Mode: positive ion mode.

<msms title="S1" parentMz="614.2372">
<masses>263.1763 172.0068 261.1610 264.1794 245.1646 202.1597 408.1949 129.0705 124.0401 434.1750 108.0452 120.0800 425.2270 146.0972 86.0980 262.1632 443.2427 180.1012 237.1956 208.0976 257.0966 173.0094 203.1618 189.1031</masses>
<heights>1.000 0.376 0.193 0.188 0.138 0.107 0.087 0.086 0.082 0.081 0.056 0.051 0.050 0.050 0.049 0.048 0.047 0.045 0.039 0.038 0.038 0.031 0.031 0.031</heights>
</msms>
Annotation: Small ions: 129.0705 C10H9+, 124.0401 C6H6NO2+, 108.0452 C6H6NO+. No confident formula. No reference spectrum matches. RT = 4.1 min

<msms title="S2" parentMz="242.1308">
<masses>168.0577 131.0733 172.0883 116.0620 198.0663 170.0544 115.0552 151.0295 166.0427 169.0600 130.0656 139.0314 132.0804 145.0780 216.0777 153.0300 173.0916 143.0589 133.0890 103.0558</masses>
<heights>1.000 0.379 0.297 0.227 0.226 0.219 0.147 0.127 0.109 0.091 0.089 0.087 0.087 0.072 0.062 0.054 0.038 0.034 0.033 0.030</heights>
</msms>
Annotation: Tentatively threo-Dihydrobupropion, CC(NC(C)(C)C)C(O)c1cccc(Cl)c1 (C13H20ClNO, [M+H]+). Class: Benzene and substituted derivatives. RT = 3.4 min.
Fragment ions: 115.0552 C9H7+ | 116.0620 C9H8+• | 132.0804 C9H10N+ | 139.0314 C8H8Cl+ | 145.0780 C8H14Cl+ (loss of C5H7NO) | 168.0577 C9H11ClN+ (loss of C4H10O)
Structure candidates for C13H20ClNO [M+H]+, most likely first: 0.68 threo-Dihydrobupropion, CC(NC(C)(C)C)C(O)c1cccc(Cl)c1 | 0.32 none of these

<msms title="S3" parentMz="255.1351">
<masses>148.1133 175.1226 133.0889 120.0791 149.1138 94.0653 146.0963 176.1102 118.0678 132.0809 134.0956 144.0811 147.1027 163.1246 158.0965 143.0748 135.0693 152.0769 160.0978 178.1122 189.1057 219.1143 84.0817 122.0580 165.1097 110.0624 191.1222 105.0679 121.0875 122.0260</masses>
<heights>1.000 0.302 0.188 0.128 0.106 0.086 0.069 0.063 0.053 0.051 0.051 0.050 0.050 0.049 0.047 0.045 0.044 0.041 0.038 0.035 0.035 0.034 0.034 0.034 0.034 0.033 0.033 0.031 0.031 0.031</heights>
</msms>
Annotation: Ion C12H19N2O4+, likely [M+H]+ of C12H18N2O4; structure open. RT = 0.7 min.
Fragment ions: 94.0653 C6H8N+ | 132.0809 C9H10N+ | 133.0889 C9H11N+• | 144.0811 C10H10N+ | 146.0963 C10H12N+ | 147.1027 C7H15O3+ | 148.1133 C10H14N+ | 158.0965 C11H12N+ (loss of CH7NO4) | 163.1246 C10H15N2+ (loss of C2H4O4)
Structure candidates for C12H18N2O4 [M+H]+, most likely first: 0.30 pyrraline, NC(CCCCn1c(C=O)ccc1CO)C(=O)O | 0.70 none of these

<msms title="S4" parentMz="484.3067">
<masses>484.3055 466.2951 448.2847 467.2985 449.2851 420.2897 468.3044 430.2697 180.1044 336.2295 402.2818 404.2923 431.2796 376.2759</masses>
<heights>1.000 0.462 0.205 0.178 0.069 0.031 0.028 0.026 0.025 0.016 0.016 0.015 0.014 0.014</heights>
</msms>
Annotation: Ion C29H42NO5+, likely [M+H]+ of C29H41NO5; structure open. RT = 4.3 min.
Fragment ions: 420.2897 C28H38NO2+ (loss of CH2O2 + H2O) | 448.2847 C29H38NO3+ (loss of 2 H2O) | 466.2951 C29H40NO4+ (loss of H2O) | 484.3055 precursor
Structure candidates for C29H41NO5 [M+H]+, most likely first: 0.13 CC1CC(=O)C2CC(=O)C3C(C)(CC45OC(=O)CC3(C)C4(C)CCC34CC(C)CC(CN35)O4)C2C1 (in silico) | 0.06 C=C1CC2C(CC(=O)C3C2(C)CC24OC(=O)CC3(C)C2(C)CCC23CC(C)CC(CN24)O3)CC1O | 0.81 none of these

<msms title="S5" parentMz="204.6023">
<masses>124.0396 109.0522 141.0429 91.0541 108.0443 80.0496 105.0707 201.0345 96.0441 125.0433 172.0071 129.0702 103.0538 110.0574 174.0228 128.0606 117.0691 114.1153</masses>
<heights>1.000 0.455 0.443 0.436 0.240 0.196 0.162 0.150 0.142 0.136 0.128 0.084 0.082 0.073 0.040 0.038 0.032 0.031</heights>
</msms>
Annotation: No confident formula. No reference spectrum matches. RT = 3.8 min

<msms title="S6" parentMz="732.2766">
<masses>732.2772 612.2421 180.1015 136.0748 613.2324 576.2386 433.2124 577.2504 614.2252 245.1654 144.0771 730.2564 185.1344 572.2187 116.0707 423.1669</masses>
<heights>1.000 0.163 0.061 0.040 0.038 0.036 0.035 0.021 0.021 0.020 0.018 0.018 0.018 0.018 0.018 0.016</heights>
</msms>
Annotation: Small ions: 144.0771 C5H10N3O2+, 116.0707 C5H10NO2+. No confident formula. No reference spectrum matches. RT = 4.4 min

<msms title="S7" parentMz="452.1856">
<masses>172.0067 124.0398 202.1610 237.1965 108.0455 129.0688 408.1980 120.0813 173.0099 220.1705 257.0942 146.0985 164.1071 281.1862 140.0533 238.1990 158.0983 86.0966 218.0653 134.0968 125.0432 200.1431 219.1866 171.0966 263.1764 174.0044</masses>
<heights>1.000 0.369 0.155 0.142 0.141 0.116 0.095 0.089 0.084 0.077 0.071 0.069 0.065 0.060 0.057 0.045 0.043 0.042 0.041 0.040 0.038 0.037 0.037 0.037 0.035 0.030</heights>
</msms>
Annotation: Ion formula probably C21H30N3O6S+. RT = 4.9 min.
Fragment ions: 86.0966 C5H12N+ | 108.0455 C6H6NO+ | 120.0813 C8H10N+ | 124.0398 C6H6NO2+ | 134.0968 C9H12N+ | 140.0533 C7H10NS+ | 164.1071 C10H14NO+ | 172.0067 C6H6NO3S+ | 218.0653 C12H12NOS+ | 220.1705 C14H22NO+ | 237.1965 C14H25N2O+ | 257.0942 C14H13N2O3+ | 281.1862 C15H25N2O3+ | 408.1980 C20H30N3O4S+ (loss of CO2)

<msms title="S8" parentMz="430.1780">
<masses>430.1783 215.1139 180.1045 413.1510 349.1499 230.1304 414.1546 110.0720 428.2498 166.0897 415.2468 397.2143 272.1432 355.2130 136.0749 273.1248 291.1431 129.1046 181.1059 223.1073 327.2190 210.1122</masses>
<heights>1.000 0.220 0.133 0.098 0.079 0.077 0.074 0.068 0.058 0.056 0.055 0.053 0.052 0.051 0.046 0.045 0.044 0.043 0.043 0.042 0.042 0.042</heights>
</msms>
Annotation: Tentatively CC(C)(O)CN(CC(O)C(N)Cc1ccccc1)S(=O)(=O)c1ccc(N)cc1 (C20H29N3O4S, [M+Na]+). Class: Benzene and substituted derivatives. Another ion of the same compound would help confirm this. RT = 3.5 min.
Fragment ions: 110.0720 C5H8N3+ | 166.0897 C6H16NO2S+ | 210.1122 C11H16NO3+ | 223.1073 C9H16N2NaO3+ | 291.1431 C17H23O2S+ | 349.1499 C19H25O4S+ (loss of CH4N3Na) | 413.1510 C20H26N2NaO4S+ (loss of NH3) | 430.1783 precursor

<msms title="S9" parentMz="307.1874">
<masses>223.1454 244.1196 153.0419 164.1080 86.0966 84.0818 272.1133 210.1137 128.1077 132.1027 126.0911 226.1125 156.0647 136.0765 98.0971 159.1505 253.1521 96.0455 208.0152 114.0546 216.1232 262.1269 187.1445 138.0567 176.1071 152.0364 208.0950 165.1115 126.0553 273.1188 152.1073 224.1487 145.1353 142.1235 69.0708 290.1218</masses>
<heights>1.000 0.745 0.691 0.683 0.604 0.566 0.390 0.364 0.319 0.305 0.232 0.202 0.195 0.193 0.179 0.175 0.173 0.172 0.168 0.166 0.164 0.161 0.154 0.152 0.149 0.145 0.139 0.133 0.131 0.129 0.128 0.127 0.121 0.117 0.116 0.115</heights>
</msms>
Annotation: Ion C13H27N2O6+, likely [M+H]+ of C13H26N2O6; structure open. This scan alone may not settle the call. RT = 0.3 min.
Fragment ions: 69.0708 C5H9+ | 84.0818 C5H10N+ | 86.0966 C5H12N+ | 96.0455 C5H6NO+ | 98.0971 C6H12N+ | 114.0546 C5H8NO2+ | 126.0553 C6H8NO2+ | 126.0911 C7H12NO+ | 128.1077 C7H14NO+ | 132.1027 C6H14NO2+ | 136.0765 C8H10NO+ | 142.1235 C8H16NO+ | 152.1073 C9H14NO+ | 153.0419 C7H7NO3+• | 159.1505 C8H19N2O+ | 164.1080 C10H14NO+ | 176.1071 C11H14NO+ | 187.1445 C9H19N2O2+ | 210.1137 C11H16NO3+ (loss of C2H11NO3) | 216.1232 C10H18NO4+ (loss of C3H9NO2) | 223.1454 C12H19N2O2+ (loss of CH8O4) | 244.1196 C11H18NO5+ (loss of C2H9NO)
Structure candidates for C13H26N2O6 [M+H]+, most likely first: 0.14 CC(=O)NCCCCCNCC(=O)C(O)C(O)C(O)CO (in silico) | 0.05 CC(=O)NCCCCCNC(C=O)C(O)C(O)C(O)CO (in silico) | 0.81 none of these

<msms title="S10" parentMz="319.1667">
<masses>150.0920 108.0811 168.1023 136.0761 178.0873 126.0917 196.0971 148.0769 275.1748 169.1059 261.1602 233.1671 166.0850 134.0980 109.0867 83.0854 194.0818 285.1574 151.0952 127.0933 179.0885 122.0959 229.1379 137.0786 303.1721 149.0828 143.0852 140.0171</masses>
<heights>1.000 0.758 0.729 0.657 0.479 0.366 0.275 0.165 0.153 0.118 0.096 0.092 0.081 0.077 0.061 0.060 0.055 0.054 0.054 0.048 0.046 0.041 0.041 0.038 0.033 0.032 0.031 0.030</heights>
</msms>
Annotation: Ion formula probably C17H23N2O4+. RT = 3.9 min.
Fragment ions: 83.0854 C6H11+ | 108.0811 C7H10N+ | 122.0959 C8H12N+ | 126.0917 C7H12NO+ | 136.0761 C8H10NO+ | 148.0769 C9H10NO+ | 150.0920 C9H12NO+ | 168.1023 C9H14NO2+ | 178.0873 C10H12NO2+ | 194.0818 C10H12NO3+ | 196.0971 C10H14NO3+ | 261.1602 C15H21N2O2+ (loss of C2H2O2)

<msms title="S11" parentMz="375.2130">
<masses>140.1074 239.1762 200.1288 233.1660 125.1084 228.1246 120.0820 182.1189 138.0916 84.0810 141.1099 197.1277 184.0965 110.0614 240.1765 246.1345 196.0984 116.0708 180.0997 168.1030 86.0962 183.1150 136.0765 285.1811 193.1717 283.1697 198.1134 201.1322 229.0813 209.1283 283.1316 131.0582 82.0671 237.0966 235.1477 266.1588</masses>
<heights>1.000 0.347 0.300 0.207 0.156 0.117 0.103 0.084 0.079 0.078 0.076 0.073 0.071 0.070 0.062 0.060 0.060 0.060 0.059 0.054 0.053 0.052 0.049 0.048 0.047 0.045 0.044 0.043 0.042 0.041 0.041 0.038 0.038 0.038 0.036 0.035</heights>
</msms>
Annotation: Small ions: 125.1084 C7H13N2+, 120.0820 C8H10N+, 116.0708 C5H10NO2+, 86.0962 C5H12N+, 84.0810 C5H10N+. Ranked ion formulas (unconfirmed): C17H31N2O7+ 0.34. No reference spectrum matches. RT = 3.0 min

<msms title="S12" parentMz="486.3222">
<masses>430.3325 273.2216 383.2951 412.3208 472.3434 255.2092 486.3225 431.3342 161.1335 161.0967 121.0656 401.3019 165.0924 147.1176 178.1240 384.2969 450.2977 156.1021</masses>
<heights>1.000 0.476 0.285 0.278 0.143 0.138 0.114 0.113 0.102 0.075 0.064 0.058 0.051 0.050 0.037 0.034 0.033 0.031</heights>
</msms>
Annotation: Ion formula probably C29H44NO5+. This scan alone may not settle the call. RT = 4.7 min.
Fragment ions: 121.0656 C8H9O+ | 147.1176 C11H15+ | 161.0967 C11H13O+ | 161.1335 C12H17+ | 165.0924 C10H13O2+ | 273.2216 C19H29O+ | 383.2951 C26H39O2+ | 412.3208 C27H42NO2+ (loss of C2H2O3) | 430.3325 C27H44NO3+ (loss of C2O2) | 486.3225 precursor

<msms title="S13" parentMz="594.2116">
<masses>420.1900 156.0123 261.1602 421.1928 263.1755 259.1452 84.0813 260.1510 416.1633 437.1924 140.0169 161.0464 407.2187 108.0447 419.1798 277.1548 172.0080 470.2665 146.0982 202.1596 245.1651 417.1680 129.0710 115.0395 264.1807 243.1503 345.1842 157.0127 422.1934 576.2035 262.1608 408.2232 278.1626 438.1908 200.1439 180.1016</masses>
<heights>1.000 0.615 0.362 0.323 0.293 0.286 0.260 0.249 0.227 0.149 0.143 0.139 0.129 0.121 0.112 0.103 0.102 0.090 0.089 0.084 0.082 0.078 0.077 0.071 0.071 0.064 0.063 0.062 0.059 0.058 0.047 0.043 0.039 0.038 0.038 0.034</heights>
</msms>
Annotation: Small ions: 129.0710 C10H9+, 115.0395 C5H7O3+, 84.0813 C5H10N+. Possible markers: 84.0813 (lysine or pipecolate immonium). No confident formula. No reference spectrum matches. RT = 4.4 min

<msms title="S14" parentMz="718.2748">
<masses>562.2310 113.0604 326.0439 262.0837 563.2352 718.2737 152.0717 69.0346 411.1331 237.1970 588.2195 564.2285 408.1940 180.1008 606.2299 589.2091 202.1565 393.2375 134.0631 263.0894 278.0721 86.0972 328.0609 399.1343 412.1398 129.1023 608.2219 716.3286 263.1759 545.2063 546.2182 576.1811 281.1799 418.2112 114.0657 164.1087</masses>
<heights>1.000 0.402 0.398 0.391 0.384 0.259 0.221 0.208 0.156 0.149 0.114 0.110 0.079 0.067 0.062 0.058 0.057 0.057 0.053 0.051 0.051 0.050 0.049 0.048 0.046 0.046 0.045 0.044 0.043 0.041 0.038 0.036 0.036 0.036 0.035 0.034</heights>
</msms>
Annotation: Small ions: 152.0717 C8H10NO2+, 113.0604 C6H9O2+, 69.0346 C4H5O+. No confident formula. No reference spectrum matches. RT = 4.3 min

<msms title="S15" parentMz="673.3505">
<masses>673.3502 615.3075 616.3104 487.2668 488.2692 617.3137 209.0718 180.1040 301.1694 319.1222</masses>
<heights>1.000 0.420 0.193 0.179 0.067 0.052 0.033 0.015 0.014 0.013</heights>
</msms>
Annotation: Ion formula probably C35H50N6NaO4S+. Another ion of the same compound would help confirm this. RT = 3.7 min

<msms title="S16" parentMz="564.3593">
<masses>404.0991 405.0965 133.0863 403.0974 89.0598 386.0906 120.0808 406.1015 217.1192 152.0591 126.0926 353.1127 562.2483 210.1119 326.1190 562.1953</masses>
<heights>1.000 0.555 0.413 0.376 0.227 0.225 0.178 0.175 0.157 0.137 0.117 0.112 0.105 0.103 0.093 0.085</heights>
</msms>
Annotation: Ion formula probably C24H54NO13+. Some main peaks are unassigned, so the spectrum may be mixed. RT = 3.3 min

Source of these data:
Source: Homo sapiens
Mass spectrometer: maXis
Preparation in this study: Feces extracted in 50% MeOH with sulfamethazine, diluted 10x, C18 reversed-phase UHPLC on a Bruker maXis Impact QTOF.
Material: feces
Method: C18 RP-UHPLC, Bruker maXis Impact
Extract: 50% methanol
Clinical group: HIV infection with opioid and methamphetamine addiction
Treatment: no buffer
Title: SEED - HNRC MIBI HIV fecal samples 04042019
Tags: CMI, SEED, HIV, fecal, Human
MassIVE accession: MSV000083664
